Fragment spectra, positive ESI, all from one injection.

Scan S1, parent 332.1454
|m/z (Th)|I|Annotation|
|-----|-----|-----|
|81.071|60||
|105.034|86|C4H6FO2+|
|125.096|94|C8H13O+|
|149.059|999|C9H9O2+|
|150.069|79||
|171.100|106||
|189.112|169||
|231.058|106||
|277.176|84||
|288.153|118||
-> Ion formula probably C19H20F2NO2+. (p = 0.55). Retention 4.0 min.

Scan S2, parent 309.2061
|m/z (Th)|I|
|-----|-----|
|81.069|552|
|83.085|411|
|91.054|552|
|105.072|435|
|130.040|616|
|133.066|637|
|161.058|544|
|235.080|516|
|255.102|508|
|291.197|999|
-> Ion formula probably C18H29O4+. Some main peaks are unassigned, so the spectrum may be mixed. Retention 4.1 min.

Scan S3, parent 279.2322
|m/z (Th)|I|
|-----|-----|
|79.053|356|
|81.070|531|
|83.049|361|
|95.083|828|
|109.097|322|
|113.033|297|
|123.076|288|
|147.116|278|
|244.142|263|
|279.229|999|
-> Low-mass fragments fit 83.049 C5H7O+, 81.070 C6H9+. No formula scored well. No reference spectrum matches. Retention 4.1 min.

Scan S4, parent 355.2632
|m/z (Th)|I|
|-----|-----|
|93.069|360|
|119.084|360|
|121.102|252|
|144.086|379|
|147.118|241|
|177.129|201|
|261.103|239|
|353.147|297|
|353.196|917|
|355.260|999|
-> No formula scored well. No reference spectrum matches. Retention 4.0 min.

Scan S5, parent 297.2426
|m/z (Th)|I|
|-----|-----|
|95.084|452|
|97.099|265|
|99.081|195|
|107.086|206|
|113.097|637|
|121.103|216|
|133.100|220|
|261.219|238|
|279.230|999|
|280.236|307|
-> Ion formula C18H33O3+; adduct and structure open. Retention 4.1 min.

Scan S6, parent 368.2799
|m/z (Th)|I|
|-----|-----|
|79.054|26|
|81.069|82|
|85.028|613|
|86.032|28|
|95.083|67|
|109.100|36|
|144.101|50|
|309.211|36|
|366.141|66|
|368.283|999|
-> Tentative formulas, best first: C21H38NO4+ 0.71. Assuming C21H38NO4+: fragments: 144.101 C7H14NO2+, 109.100 C8H13+, 85.028 C4H5O2+, 81.069 C6H9+, 79.054 C6H7+. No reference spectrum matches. Retention 4.1 min.

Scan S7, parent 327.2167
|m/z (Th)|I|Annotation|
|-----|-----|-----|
|81.070|174|C6H9+|
|93.070|312|C7H9+|
|95.086|152|C7H11+|
|121.100|190|C9H13+|
|135.118|163||
|189.127|164||
|245.191|174||
|263.200|575|C17H27O2+|
|273.184|456|C18H25O2+|
|291.197|999||
-> Ion formula C18H31O5+; adduct and structure open. This scan alone may not settle the call. (p = 0.96). Retention 4.1 min.

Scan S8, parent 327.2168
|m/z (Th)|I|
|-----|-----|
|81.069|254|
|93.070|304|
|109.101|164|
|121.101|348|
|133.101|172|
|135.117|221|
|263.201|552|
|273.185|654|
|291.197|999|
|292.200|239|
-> Ion C18H31O5+, likely [M+H]+ of C18H30O5; structure open. Retention 4.1 min.

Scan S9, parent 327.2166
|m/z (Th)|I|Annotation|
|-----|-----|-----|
|81.070|261|C6H9+|
|93.068|255||
|119.084|196|C9H11+|
|121.101|250|C9H13+|
|131.084|206||
|135.117|226|C10H15+|
|171.114|189||
|263.200|769|C17H27O2+|
|273.185|744|C18H25O2+|
|291.195|999|C18H27O3+|
-> Ion C18H31O5+, likely [M+H]+ of C18H30O5; structure open. (p = 0.83). Retention 4.0 min.

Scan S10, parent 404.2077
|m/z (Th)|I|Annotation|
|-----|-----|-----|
|85.029|92|C4H5O2+|
|93.070|155|C7H9+|
|105.070|999|C8H9+|
|111.042|65||
|121.066|436||
|122.069|68||
|129.054|149||
|267.121|92||
|383.176|167||
|387.175|66||
-> Ion C23H26N5O2+, likely [M+H]+ of C23H25N5O2; structure open. This scan alone may not settle the call. (p = 0.82). Retention 4.1 min.

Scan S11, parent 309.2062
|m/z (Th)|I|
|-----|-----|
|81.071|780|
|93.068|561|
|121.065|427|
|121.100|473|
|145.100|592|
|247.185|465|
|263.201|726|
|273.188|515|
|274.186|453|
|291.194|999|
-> Ion formula C18H29O4+; adduct and structure open. Retention 4.1 min.

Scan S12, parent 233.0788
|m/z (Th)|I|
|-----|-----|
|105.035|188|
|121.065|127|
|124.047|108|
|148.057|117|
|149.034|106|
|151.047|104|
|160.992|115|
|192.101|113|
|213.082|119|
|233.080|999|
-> Low-mass fragments fit 121.065 C8H9O+. No formula scored well. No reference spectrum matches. Retention 4.0 min.

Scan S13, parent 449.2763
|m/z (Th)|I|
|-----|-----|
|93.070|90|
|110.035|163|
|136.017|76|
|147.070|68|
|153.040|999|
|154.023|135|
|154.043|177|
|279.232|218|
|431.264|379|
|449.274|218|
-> Neutral losses: H2O to 431.264. Low-mass fragments fit 93.070 C7H9+. No formula scored well. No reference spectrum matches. Retention 4.1 min.

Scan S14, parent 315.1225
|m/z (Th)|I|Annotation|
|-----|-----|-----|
|77.038|66|C6H5+|
|95.084|50||
|99.082|44||
|105.032|372|C7H5O+|
|123.082|39||
|144.084|53||
|149.060|999|C9H9O2+|
|150.062|146||
|183.040|39||
|183.102|39||
-> [M+H]+ of C18H18O5; best candidate, uncertain: Diethylene glycol dibenzoate, O=C(OCCOCCOC(=O)c1ccccc1)c1ccccc1. This scan alone may not settle the call. (p = 0.54). Retention 4.1 min.
Chance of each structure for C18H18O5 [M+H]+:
Diethylene glycol dibenzoate, O=C(OCCOCCOC(=O)c1ccccc1)c1ccccc1, p=0.54
something else, p=0.46

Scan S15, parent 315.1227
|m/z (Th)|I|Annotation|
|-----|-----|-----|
|105.033|227|C7H5O+|
|109.101|37||
|137.059|256|C8H9O2+|
|149.059|999|C9H9O2+|
|150.062|102||
|231.172|41||
|249.189|40||
|250.186|34||
|277.181|157||
|278.184|63||
-> Tentatively Diethylene glycol dibenzoate, O=C(OCCOCCOC(=O)c1ccccc1)c1ccccc1 or a related isomer (C18H18O5, [M+H]+). (p = 0.67). Retention 4.0 min.
Chance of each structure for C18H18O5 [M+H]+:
Diethylene glycol dibenzoate, O=C(OCCOCCOC(=O)c1ccccc1)c1ccccc1, p=0.45
something else, p=0.55

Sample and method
Source: Homo sapiens
MS platform: maXis
Recent antibiotic use: <6 months
Material: stool
Extract: ethanol extraction
Study: CMI - UVA Fecal Metabolomics 10.11.2018
